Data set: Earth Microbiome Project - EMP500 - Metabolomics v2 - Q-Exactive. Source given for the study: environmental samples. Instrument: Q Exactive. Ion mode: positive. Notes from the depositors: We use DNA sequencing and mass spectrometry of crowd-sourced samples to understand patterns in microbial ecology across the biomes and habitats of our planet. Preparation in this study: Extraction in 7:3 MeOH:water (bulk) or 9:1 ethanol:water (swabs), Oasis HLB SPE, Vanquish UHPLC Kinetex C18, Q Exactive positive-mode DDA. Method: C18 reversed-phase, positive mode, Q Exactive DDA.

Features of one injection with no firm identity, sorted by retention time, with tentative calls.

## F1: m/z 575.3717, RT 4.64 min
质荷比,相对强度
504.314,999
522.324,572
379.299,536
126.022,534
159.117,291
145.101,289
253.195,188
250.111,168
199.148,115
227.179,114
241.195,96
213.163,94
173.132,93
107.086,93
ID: Fragments: 522.324 C29H48NO5S+, 504.314 C29H46NO4S+, 126.022 C2H8NO3S+. Tentatively CC(CCCC(C)C1CCC2C3C(O)CC4CC(O)CCC4(C)C3CC(O)C12C)C(=O)NCCS(=O)(=O)O or a related isomer (C29H51NO7S, [M+NH4]+). Class: Steroids and steroid derivatives.
Ranked candidates for C29H51NO7S [M+NH4]+: CC(CCCC(C)C1CCC2C3C(O)CC4CC(O)CCC4(C)C3CC(O)C12C)C(=O)NCCS(=O)(=O)O, p=0.27 | CC(CCCC(C)C1CCC2C3C(O)CC4CC(O)CC(O)C4(C)C3CCC12C)C(=O)NCCS(=O)(=O)O, p=0.03 | other, p=0.70

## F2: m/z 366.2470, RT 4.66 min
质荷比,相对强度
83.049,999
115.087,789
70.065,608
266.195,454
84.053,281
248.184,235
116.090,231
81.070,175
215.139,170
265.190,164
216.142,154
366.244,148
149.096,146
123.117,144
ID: Best ion formula, uncertain: C20H33N2O4+. What was isolated is the M+1 isotope of that ion.

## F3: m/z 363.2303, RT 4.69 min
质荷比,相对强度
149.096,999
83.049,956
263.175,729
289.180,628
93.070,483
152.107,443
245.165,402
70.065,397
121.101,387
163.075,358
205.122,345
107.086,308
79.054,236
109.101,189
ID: Low-mass fragments fit 152.107 C9H14NO+, 149.096 C10H13O+, 93.070 C7H9+, 83.049 C5H7O+, 70.065 C4H8N+. No confident formula. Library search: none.

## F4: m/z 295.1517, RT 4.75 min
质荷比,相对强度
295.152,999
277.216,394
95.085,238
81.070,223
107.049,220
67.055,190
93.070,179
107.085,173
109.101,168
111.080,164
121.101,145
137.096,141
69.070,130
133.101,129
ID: Main product ions: 95.085 C7H11+, 81.070 C6H9+. Best ion formula, uncertain: C14H24NaO5+.

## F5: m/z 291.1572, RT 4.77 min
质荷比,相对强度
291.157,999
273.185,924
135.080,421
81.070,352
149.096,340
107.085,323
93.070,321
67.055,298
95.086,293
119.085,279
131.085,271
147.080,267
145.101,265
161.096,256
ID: Best ion formula, uncertain: C15H24NaO4+. A better scan would help confirm this.

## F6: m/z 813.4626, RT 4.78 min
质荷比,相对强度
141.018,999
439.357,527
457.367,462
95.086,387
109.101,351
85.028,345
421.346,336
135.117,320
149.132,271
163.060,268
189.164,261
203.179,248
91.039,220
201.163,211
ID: Fragment formulas: 457.367 C30H49O3+, 439.357 C30H47O2+, 141.018 C6H5O4+, 109.101 C8H13+, 95.086 C7H11+, 85.028 C4H5O2+. Tentatively Kudzusaponin SA1, CC1(C)CC2C3=CCC4C5(C)CCC(OC6OC(C(=O)O)C(O)C(O)C6OC6OC(CO)C(O)C(O)C6O)C(C)(CO)C5CCC4(C)C3(C)CCC2(C)C(O)C1O or a related isomer (C42H68O15, [M+H]+).

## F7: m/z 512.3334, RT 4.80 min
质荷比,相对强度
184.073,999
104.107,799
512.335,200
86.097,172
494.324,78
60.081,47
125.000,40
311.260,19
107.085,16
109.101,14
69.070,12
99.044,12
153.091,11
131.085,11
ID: Peaks explained: 184.073 C5H15NO4P+, 104.107 C5H14NO+, 86.097 C5H12N+. A weak lead: LPC 16:0;O, C24H50NO8P, [M+H]+.

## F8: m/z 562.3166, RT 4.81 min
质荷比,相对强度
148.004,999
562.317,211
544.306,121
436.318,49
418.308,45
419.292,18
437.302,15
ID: Mass differences fit H2O to 544.306. Fragments: 544.306 C29H47NNaO5S+, 436.318 C27H43NNaO2+. C29H49NNaO6S+; most likely C29H49NO6S as [M+Na]+. No structure assigned. Class: Steroids and steroid derivatives.

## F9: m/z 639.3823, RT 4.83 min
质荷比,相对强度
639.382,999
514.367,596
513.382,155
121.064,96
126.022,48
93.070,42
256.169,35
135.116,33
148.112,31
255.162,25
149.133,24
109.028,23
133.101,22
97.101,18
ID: Low-mass fragments fit 148.112 C10H14N+, 135.116 C10H15+, 121.064 C8H9O+, 93.070 C7H9+. No confident formula. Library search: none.

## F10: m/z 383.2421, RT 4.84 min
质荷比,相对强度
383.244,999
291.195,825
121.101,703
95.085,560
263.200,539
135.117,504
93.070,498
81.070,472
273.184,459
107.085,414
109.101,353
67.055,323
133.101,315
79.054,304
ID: Low-mass fragments fit 135.117 C10H15+, 121.101 C9H13+, 95.085 C7H11+, 93.070 C7H9+, 81.070 C6H9+. No confident formula. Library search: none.

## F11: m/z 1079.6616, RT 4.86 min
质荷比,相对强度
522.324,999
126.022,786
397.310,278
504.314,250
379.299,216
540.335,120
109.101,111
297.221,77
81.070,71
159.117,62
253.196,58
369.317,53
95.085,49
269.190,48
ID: Best ion formula, uncertain: C58H99N2O12S2+. This ion alone may not settle the call.

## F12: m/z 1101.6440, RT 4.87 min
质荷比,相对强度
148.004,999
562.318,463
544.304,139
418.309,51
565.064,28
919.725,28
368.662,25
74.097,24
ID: C58H98N2NaO12S2+; most likely C29H49NO6S as [2M+Na]+. No structure assigned. Class: Steroids and steroid derivatives. This ion alone may not settle the call.

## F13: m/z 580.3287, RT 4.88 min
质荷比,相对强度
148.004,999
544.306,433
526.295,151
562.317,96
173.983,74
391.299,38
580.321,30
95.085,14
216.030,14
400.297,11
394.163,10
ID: Tentatively CC(CCCC(C)C1CCC2C3C(O)CC4CC(O)CCC4(C)C3CC(O)C12C)C(=O)NCCS(=O)(=O)O or a related isomer (C29H51NO7S, [M+Na]+). Class: Steroids and steroid derivatives.

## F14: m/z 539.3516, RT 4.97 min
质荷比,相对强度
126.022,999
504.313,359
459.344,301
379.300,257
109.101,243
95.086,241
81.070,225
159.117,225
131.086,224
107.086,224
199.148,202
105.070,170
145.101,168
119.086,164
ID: Mass differences fit H2O + NH3 to 504.313. Low-mass fragments fit 159.117 C12H15+, 131.086 C10H11+, 109.101 C8H13+, 95.086 C7H11+, 81.070 C6H9+. No confident formula. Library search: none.

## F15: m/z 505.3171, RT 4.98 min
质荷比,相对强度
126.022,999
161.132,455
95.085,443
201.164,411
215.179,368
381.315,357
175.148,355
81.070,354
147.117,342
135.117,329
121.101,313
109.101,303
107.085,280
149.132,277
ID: Best ion formula, uncertain: C29H45O7+. May be an in-source fragment.

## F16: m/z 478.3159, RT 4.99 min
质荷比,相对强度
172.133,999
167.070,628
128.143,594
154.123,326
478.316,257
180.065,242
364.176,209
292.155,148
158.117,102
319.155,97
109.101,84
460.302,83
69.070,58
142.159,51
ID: Best ion formula, uncertain: C27H44NO6+. A better scan would help confirm this.

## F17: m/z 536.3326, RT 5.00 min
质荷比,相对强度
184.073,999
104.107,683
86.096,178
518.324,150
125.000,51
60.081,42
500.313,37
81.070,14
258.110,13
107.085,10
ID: Peaks explained: 518.324 C26H49NO7P+, 184.073 C5H15NO4P+, 104.107 C5H14NO+, 86.096 C5H12N+. A weak lead: LPC 18:2;O, C26H50NO8P, [M+H]+.

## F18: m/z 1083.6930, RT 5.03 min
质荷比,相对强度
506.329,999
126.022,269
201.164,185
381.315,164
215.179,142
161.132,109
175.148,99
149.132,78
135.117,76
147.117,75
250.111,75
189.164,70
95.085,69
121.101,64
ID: Best ion formula, uncertain: C58H103N2O12S2+. Class: Steroids and steroid derivatives. This ion alone may not settle the call.

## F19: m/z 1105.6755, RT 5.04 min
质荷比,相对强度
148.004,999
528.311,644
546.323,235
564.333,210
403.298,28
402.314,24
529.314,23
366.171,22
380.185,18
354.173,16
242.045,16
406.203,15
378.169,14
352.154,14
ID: Ion formula C58H102N2NaO12S2+; adduct and structure open. This ion alone may not settle the call. Some main peaks are unassigned, so the spectrum may be mixed.

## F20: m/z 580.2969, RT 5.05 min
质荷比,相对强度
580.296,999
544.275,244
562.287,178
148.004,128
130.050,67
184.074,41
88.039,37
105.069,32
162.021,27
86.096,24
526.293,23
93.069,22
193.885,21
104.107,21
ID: Mass differences fit H2O to 562.287, 2 H2O to 544.275. Low-mass fragments fit 130.050 C5H8NO3+, 104.107 C5H14NO+, 93.069 C7H9+, 88.039 C3H6NO2+, 86.096 C5H12N+. No confident formula. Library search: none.

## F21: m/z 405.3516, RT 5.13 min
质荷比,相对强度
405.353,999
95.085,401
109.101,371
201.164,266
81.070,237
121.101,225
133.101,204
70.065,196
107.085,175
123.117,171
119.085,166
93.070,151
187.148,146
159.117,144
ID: Low-mass fragments fit 133.101 C10H13+, 121.101 C9H13+, 109.101 C8H13+, 95.085 C7H11+, 81.070 C6H9+. No confident formula. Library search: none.

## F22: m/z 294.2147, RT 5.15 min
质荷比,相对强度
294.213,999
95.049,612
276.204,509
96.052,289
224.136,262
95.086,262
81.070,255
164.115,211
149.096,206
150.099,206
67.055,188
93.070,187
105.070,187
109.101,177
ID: Mass differences fit H2O to 276.204. Ion formula C18H29O3+; adduct and structure open. What was isolated is the M+1 isotope of that ion.

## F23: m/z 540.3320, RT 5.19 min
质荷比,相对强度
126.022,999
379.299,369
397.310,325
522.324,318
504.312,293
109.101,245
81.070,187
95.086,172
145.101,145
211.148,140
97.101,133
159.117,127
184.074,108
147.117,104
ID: Mass differences fit 2 H2O to 504.312. Best ion formula, uncertain: C32H46NO6+. This ion alone may not settle the call.

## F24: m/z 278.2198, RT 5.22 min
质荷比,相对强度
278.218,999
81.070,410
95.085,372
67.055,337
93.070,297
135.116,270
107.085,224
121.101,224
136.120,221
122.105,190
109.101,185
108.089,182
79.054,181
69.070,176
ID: Ion formula C18H29O2+; adduct and structure open. Class: Fatty Acyls. What was isolated is the M+1 isotope of that ion.

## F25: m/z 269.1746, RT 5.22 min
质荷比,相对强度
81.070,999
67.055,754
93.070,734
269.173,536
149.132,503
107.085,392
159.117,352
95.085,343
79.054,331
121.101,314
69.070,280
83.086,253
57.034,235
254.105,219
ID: Ranked ion formulas (unconfirmed): C15H25O4+ (92% of fragment height). Under C15H25O4+: fragments: 81.070 C6H9+, 67.055 C5H7+. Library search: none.

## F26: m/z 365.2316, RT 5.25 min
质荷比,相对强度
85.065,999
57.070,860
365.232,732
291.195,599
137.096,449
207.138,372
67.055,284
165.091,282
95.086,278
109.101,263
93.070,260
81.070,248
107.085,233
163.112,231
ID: Best ion formula, uncertain: C21H33O5+. A better scan would help confirm this.

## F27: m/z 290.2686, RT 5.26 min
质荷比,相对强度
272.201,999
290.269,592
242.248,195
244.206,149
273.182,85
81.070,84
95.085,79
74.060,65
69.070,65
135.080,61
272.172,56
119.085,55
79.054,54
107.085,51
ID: Best ion formula, uncertain: C16H36NO3+. A better scan would help confirm this.

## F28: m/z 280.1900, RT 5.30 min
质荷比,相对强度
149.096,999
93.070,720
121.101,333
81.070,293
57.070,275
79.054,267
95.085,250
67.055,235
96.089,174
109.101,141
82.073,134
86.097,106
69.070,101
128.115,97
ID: Peaks explained: 149.096 C10H13O+, 121.101 C9H13+, 93.070 C7H9+. Best ion formula, uncertain: C16H26NO3+.

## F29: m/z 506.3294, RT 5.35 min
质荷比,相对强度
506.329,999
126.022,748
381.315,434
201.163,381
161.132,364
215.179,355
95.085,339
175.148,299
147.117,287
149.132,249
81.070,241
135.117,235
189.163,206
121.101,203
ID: Tentatively 3alpha,7alpha-dihydroxy-5beta-cholestan-26-oyl taurine, CC(CCCC(C)C1CCC2C3C(O)CC4CC(O)CCC4(C)C3CCC12C)C(=O)NCCS(=O)(=O)O or a related isomer (C29H51NO6S, [M+H-2H2O]+). Class: Steroids and steroid derivatives.
Ranked candidates for C29H51NO6S [M+H-2H2O]+: 3alpha,7alpha-dihydroxy-5beta-cholestan-26-oyl taurine, CC(CCCC(C)C1CCC2C3C(O)CC4CC(O)CCC4(C)C3CCC12C)C(=O)NCCS(=O)(=O)O, p=0.39 | other, p=0.61
